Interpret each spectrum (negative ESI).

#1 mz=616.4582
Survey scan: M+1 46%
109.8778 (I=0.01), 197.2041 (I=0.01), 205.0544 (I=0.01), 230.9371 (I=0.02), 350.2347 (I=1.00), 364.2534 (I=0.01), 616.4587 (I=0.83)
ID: Tentative composition C34H66NO6S-. Class: Fatty Acyls. Estimated probability 0.90. Eluted at 6.8 min. Collision energy 25.
Possible structures for C34H67NO6S [M-H]- (probability): 11% CCCCCCCCCCCCCC=CC(O)C(CS(=O)(=O)O)NC(=O)C(O)CCCCCCCCCCCCCC; 6% CCCCCCCCC=CCCCCC(O)C(=O)NC(CS(=O)(=O)O)C(O)CCCCCCCCCCCCCCC; 4% CC(C)CCCCCCCC=CCCC(O)CC(=O)NC(CS(=O)(=O)O)C(O)CCCCCCCCCCCC(C)C; 4% CCCCCCCCCCCCCCCCCC=CC(O)C(CS(=O)(=O)O)NC(=O)C(O)CCCCCCCCCC; 75% something else
Peak formulas, by exact mass: 350.2347 C17H36NO4S-; 616.4587 C34H66NO6S- (precursor)

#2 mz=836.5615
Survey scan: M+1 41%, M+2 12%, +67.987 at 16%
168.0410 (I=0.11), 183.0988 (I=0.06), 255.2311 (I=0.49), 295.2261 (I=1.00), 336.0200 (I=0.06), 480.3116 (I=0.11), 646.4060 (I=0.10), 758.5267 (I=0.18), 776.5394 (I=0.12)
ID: Ion C43H83NO12P-, likely [M+HCOO]- of C42H82NO10P; structure open. Class: Glycerophospholipids. Estimated probability 0.89. Eluted at 6.8 min. Collision energy 25.
Peak formulas, by exact mass: 168.0410 C4H11NO4P-; 255.2311 C16H31O2-; 295.2261 C18H31O3-; 646.4060 C33H61NO9P- loss of C10H22O3; 758.5267 C41H77NO9P- loss of C2H6O3; 776.5394 C41H79NO10P- loss of C2H4O2

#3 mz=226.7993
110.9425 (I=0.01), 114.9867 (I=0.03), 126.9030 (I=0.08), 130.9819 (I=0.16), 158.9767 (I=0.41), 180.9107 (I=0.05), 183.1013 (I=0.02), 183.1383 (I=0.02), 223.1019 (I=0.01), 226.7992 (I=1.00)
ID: Likely inorganic or metal-containing ion. Estimated probability 0.80. Eluted at 6.8 min. Collision energy 25.

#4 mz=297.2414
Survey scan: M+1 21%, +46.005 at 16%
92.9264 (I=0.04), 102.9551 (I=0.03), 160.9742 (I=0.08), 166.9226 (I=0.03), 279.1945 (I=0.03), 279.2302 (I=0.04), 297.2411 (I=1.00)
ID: Tentative composition C18H33O3-. Eluted at 6.8 min. Collision energy 25.

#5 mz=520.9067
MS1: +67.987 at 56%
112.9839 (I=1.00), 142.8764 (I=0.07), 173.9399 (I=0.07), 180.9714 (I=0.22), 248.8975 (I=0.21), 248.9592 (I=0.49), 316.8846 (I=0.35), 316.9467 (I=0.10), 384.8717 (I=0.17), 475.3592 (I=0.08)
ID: Likely inorganic or metal-containing ion. Estimated probability 0.80. Eluted at 6.8 min. Collision energy 25.

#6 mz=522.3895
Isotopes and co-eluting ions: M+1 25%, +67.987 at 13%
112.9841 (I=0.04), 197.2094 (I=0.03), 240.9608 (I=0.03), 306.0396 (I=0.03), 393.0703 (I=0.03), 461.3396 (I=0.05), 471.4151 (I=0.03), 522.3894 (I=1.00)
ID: Tentative composition C27H57NO6P-. Eluted at 6.9 min. Collision energy 25.

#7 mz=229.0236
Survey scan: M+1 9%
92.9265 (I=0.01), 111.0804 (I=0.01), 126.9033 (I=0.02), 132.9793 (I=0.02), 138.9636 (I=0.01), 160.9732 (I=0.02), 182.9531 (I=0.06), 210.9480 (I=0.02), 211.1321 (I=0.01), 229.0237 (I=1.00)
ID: Likely inorganic or metal-containing ion. Estimated probability 0.80. Eluted at 6.9 min. Collision energy 25.

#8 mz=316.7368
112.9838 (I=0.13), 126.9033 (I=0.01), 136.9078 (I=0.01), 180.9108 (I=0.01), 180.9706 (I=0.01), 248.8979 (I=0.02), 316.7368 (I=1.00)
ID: Likely inorganic or metal-containing ion. Estimated probability 0.80. Eluted at 6.9 min. Collision energy 25.

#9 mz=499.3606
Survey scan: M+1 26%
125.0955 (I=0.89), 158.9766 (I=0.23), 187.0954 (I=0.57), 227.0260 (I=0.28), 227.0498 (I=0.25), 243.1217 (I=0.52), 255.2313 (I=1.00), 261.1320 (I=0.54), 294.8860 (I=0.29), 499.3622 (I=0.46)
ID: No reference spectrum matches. Candidate ion formulas, none certain: C22H52N4O6P- 0.42. Eluted at 6.9 min. Collision energy 25.

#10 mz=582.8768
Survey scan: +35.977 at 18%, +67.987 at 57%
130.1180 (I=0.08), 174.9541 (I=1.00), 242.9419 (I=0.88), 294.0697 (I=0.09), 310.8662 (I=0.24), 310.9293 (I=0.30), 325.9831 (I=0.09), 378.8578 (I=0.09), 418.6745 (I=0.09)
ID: Likely inorganic or metal-containing ion. Estimated probability 0.80. Eluted at 6.9 min. Collision energy 25.

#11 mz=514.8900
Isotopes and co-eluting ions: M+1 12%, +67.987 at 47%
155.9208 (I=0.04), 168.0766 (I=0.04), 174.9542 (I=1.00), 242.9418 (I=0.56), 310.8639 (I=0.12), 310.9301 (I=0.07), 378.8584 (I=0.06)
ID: Likely inorganic or metal-containing ion. Estimated probability 0.80. Eluted at 6.9 min. Collision energy 25.

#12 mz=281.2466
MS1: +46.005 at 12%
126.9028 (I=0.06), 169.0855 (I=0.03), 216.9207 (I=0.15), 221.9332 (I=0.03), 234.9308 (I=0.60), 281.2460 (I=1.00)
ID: Likely inorganic or metal-containing ion. Possibly formed in the source. Estimated probability 0.80. Eluted at 7.0 min. Collision energy 25.

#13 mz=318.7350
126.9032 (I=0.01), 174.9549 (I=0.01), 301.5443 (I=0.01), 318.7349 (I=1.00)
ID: Likely inorganic or metal-containing ion. A better scan would help confirm this. Estimated probability 0.78. Eluted at 7.0 min. Collision energy 25.

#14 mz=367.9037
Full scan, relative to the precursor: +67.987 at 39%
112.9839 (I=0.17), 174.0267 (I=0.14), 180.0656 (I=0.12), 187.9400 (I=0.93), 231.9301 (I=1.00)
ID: Likely inorganic or metal-containing ion. Estimated probability 0.80. Eluted at 7.0 min. Collision energy 25.

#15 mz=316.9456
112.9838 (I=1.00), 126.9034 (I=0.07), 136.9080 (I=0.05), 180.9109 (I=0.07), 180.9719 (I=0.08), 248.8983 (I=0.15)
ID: Likely inorganic or metal-containing ion. Estimated probability 0.80. The spectrum may be mixed. Eluted at 7.0 min. Collision energy 25.

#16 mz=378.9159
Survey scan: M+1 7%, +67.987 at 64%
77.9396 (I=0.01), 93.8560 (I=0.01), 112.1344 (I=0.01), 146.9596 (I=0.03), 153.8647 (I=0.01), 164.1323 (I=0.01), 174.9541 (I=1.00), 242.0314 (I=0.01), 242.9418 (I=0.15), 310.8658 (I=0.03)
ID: Likely inorganic or metal-containing ion. Estimated probability 0.80. Eluted at 7.0 min. Collision energy 25.

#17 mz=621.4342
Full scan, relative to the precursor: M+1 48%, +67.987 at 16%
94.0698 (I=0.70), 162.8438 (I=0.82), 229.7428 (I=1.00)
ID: Tentative composition C36H61O8-. Eluted at 7.0 min. Collision energy 25.

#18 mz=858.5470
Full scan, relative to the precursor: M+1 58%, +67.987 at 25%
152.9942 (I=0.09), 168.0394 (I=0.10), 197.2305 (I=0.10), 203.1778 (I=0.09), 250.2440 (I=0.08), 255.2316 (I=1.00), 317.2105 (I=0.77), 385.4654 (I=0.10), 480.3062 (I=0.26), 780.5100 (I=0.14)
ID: A weak lead: PC 36:4;O2, C44H80NO10P, [M+HCOO]-. Estimated probability 0.60. Eluted at 7.1 min. Collision energy 25.
Peak formulas, by exact mass: 152.9942 C3H6O5P-; 255.2316 C16H31O2-; 317.2105 C20H29O3-; 480.3062 C23H47NO7P-

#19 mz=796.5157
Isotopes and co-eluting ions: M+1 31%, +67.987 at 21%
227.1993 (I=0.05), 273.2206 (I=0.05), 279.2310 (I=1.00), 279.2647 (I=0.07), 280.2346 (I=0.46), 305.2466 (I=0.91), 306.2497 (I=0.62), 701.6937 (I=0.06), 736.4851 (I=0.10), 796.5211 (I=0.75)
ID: Tentative composition C44H76O10P-. Eluted at 7.1 min. Collision energy 25.

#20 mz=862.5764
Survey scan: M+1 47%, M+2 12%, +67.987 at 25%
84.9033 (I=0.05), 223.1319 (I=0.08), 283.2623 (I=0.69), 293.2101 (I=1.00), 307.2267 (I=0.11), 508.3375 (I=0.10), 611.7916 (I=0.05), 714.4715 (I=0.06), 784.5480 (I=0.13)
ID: A weak lead: PC 36:2;O2, C44H84NO10P, [M+HCOO]-. Estimated probability 0.51. Eluted at 7.1 min. Collision energy 25.
Peak formulas, by exact mass: 223.1319 C13H19O3-; 283.2623 C18H35O2-; 293.2101 C18H29O3-; 508.3375 C25H51NO7P-

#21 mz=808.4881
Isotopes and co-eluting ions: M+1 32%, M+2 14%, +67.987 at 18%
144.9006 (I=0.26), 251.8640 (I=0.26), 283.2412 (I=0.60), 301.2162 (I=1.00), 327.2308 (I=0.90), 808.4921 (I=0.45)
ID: A weak lead: PE 42:11, C47H72NO8P, [M-H]-. Estimated probability 0.52. Eluted at 7.1 min. Collision energy 25.
Peak formulas, by exact mass: 283.2412 C21H31-; 327.2308 C22H31O2-; 808.4921 C47H71NO8P- (precursor)

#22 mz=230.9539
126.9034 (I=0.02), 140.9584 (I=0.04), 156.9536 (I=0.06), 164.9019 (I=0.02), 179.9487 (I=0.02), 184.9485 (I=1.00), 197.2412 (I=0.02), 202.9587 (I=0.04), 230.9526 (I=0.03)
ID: Likely inorganic or metal-containing ion. Estimated probability 0.80. Eluted at 7.1 min. Collision energy 25.

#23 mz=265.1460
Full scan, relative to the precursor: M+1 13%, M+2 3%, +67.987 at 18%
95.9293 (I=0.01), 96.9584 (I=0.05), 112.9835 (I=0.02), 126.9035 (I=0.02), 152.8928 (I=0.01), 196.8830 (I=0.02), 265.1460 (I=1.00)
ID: Likely inorganic or metal-containing ion. Estimated probability 0.80. Eluted at 7.2 min. Collision energy 25.

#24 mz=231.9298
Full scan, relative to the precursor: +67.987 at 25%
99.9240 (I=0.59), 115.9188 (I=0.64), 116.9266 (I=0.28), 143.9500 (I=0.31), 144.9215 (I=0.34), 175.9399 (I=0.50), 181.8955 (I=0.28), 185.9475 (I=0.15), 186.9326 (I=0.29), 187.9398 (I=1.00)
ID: Likely inorganic or metal-containing ion. Estimated probability 0.80. Eluted at 7.2 min. Collision energy 25.

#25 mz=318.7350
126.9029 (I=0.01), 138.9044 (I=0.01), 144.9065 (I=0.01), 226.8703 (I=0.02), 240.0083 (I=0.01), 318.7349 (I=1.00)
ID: Likely inorganic or metal-containing ion. Estimated probability 0.65. Eluted at 7.2 min. Collision energy 25.

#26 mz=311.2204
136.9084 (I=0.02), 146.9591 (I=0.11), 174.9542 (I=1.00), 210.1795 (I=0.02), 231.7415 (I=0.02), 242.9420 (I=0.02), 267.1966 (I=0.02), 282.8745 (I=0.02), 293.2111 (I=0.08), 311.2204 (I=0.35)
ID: Tentative composition C18H31O4-. Some main peaks are unassigned, so the spectrum may be mixed. The spectrum may be mixed. Eluted at 7.3 min. Collision energy 25.

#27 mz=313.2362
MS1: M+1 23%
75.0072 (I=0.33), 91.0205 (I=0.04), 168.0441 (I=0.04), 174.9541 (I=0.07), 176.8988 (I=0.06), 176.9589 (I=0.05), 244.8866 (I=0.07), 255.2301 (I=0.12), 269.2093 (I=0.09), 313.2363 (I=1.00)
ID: Tentative composition C18H33O4-. Eluted at 7.3 min. Collision energy 25.

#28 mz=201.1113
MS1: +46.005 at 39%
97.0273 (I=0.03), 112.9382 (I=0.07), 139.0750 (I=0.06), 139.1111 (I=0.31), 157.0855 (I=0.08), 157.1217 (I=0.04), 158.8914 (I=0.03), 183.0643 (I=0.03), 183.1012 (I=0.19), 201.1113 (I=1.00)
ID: Tentative composition C10H17O4-. Estimated probability 0.69. Eluted at 7.3 min. Collision energy 25.
Peak formulas, by exact mass: 139.0750 C8H11O2- loss of C2H6O2; 139.1111 C9H15O- loss of CH2O3; 157.0855 C8H13O3- loss of C2H4O; 157.1217 C9H17O2- loss of CO2; 183.1012 C10H15O3- loss of H2O; 201.1113 C10H17O4- (precursor)

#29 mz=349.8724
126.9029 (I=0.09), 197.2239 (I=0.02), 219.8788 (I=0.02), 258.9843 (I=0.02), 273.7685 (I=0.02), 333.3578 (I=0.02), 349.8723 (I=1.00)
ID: Likely inorganic or metal-containing ion. Estimated probability 0.65. Eluted at 7.3 min. Collision energy 25.

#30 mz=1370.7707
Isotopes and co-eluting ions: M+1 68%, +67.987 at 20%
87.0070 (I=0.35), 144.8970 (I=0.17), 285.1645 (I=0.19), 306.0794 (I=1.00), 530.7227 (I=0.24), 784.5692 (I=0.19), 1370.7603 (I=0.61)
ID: Composition C65H116N3O27-; not identified further. A better scan would help confirm this. Eluted at 7.3 min. Collision energy 25.

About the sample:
MS platform: Thermo Q Exactive Plus Orbitrap
Run type: pooled QC
Method: negative mode, reversed phase C18
This injection: chromatography: Reversed phase; ACQUITY UPLC CSH C18 (100 x 2.1mm,1.7um); material: Liver
Data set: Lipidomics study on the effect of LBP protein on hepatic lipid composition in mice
